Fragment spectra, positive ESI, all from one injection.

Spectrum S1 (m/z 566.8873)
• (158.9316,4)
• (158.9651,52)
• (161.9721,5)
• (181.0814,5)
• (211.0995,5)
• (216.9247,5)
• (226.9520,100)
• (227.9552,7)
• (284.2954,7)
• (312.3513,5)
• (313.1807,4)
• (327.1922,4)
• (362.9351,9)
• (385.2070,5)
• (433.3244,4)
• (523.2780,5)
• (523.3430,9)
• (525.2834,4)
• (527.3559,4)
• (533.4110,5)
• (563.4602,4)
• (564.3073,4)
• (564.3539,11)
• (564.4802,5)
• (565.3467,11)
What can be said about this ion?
Reads as salt cluster ion (C8O8F12Na5+). Elutes at 9.0 min.

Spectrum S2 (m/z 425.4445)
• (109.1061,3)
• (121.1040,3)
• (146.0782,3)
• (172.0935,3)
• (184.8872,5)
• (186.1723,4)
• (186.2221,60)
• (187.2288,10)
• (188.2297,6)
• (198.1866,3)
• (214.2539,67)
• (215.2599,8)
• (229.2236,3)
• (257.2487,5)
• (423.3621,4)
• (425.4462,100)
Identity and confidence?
[M+H]+ of C27H56N2O; a weak lead is 1-dodecyl-3-tetradecylurea, CCCCCCCCCCCCCCNC(=O)NCCCCCCCCCCCC or something close to it. Likely class: Organic carbonic acids and derivatives. This scan alone may not settle the call. Elutes at 9.1 min.
Chance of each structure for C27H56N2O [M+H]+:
- 1-dodecyl-3-tetradecylurea, CCCCCCCCCCCCCCNC(=O)NCCCCCCCCCCCC 0.70
- something else 0.30

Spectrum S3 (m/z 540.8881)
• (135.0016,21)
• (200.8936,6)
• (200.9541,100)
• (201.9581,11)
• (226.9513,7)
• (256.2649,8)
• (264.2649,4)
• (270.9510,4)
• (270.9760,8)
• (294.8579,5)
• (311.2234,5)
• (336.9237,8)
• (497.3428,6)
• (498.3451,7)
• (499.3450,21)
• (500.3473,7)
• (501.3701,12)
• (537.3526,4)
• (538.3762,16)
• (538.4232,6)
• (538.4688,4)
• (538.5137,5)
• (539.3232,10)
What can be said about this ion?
Reads as inorganic or metal-containing ion. This scan alone may not settle the call. Elutes at 9.1 min.

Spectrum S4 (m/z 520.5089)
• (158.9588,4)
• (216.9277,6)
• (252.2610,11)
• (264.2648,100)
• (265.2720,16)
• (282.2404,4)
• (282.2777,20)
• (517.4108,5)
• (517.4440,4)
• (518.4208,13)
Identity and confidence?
Composition C34H66NO2+; not identified further. This scan alone may not settle the call. Much of the strong signal is not assigned to this ion. Elutes at 9.4 min.

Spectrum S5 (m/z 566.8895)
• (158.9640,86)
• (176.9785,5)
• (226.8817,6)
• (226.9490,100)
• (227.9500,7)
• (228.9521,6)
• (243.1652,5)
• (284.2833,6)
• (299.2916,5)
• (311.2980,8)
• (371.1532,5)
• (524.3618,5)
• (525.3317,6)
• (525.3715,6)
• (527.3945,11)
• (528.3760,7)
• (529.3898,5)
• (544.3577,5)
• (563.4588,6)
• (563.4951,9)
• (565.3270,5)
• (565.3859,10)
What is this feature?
Reads as salt cluster ion (C8O8F12Na5+). Elutes at 9.6 min.

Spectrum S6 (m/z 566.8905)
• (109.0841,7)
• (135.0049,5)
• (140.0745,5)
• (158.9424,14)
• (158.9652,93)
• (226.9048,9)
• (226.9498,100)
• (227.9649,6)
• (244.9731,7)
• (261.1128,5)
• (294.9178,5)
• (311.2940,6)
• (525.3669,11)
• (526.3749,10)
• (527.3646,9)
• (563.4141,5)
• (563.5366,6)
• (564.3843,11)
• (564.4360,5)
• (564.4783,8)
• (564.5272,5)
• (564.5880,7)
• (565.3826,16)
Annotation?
Reads as salt cluster ion (C8O8F12Na5+). Elutes at 9.6 min.

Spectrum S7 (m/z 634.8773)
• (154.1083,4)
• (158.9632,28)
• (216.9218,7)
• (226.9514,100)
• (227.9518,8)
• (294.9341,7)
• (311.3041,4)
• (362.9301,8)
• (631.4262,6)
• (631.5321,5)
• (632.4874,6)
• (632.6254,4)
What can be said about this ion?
Reads as inorganic or metal-containing ion. Elutes at 9.6 min.

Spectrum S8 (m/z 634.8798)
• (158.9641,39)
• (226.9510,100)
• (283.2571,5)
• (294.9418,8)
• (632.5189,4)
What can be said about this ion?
Reads as inorganic or metal-containing ion. Elutes at 9.8 min.

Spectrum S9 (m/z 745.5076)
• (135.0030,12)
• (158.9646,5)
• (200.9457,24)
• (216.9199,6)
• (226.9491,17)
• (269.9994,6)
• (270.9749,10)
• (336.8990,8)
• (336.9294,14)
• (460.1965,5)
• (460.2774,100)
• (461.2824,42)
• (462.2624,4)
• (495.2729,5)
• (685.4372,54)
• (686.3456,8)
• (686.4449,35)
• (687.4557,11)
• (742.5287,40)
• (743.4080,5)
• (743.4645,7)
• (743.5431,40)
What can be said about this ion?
Ion formula probably C39H74N2O9P+. This scan alone may not settle the call. Elutes at 9.8 min.

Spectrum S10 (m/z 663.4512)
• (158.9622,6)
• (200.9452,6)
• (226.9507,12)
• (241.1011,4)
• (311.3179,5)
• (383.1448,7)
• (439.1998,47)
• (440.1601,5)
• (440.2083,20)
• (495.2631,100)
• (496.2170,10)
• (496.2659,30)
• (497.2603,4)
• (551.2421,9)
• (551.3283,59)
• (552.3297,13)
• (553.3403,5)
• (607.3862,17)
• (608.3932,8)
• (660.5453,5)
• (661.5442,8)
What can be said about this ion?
Likely Tris(2,4-di-tert-butylphenyl)phosphate, CC(C)(C)c1ccc(OP(=O)(Oc2ccc(C(C)(C)C)cc2C(C)(C)C)Oc2ccc(C(C)(C)C)cc2C(C)(C)C)c(C(C)(C)C)c1 (C42H63O4P, [M+H]+). Likely class: Organic phosphoric acids and derivatives. Elutes at 9.9 min.
Chance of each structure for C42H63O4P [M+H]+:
- Tris(2,4-di-tert-butylphenyl)phosphate, CC(C)(C)c1ccc(OP(=O)(Oc2ccc(C(C)(C)C)cc2C(C)(C)C)Oc2ccc(C(C)(C)C)cc2C(C)(C)C)c(C(C)(C)C)c1 0.81
- something else 0.19

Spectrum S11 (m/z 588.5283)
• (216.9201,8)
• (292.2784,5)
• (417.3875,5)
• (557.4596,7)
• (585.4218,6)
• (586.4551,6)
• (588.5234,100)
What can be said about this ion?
Reads as inorganic or metal-containing ion. This scan alone may not settle the call. Elutes at 9.9 min.

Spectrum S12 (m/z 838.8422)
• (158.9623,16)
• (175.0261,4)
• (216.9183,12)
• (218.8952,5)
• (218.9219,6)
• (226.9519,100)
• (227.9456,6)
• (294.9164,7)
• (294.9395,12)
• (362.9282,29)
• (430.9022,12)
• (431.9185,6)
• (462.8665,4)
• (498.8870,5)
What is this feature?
Reads as salt cluster ion (C12H8O20F6Na11+). This scan alone may not settle the call. Elutes at 10.0 min.

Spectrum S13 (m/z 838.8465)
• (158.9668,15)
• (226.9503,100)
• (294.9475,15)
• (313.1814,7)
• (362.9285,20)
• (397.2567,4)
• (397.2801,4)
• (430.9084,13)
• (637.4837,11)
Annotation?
Reads as salt cluster ion (C12H8O20F6Na11+). Elutes at 10.2 min.

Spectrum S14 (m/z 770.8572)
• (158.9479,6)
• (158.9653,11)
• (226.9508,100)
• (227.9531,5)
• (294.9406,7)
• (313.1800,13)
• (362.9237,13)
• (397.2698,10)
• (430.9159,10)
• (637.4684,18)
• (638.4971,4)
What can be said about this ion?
Reads as salt cluster ion (C11H7O18F6Na10+). Elutes at 10.2 min.

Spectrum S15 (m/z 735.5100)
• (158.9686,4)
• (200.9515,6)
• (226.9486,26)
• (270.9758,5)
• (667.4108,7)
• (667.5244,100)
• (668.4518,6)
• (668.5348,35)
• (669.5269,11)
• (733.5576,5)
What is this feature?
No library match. Tentative formulas, best first: C39H77O8P2+, score 0.08. Elutes at 10.3 min.

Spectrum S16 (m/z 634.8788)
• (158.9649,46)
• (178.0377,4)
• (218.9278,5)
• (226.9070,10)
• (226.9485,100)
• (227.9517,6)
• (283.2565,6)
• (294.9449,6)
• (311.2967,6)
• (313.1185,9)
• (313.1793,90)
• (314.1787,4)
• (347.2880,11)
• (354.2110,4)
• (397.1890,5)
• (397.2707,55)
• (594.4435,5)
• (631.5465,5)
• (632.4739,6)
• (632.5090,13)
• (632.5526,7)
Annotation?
Reads as inorganic or metal-containing ion. This scan alone may not settle the call. Elutes at 10.3 min.

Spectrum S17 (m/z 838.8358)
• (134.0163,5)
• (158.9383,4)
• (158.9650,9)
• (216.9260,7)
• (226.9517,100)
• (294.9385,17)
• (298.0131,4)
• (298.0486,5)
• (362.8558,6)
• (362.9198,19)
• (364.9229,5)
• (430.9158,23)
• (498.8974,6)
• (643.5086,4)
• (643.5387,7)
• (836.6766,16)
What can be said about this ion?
Reads as salt cluster ion (C12H8O20F6Na11+). Elutes at 10.5 min.

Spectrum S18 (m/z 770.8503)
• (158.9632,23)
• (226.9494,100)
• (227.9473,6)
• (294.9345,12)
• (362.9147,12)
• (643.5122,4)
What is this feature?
Reads as salt cluster ion (C11H7O18F6Na10+). Elutes at 10.6 min.

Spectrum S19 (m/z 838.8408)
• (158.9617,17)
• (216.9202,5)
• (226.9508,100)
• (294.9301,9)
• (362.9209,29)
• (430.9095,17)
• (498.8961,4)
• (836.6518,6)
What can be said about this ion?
Reads as salt cluster ion (C12H8O20F6Na11+). Elutes at 10.6 min.

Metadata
Source given for the study: animalia
Acquired on: maXis
Preparation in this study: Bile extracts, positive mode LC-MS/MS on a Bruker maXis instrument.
Material: bile
Method: positive mode LC-MS/MS, maXis
Dataset: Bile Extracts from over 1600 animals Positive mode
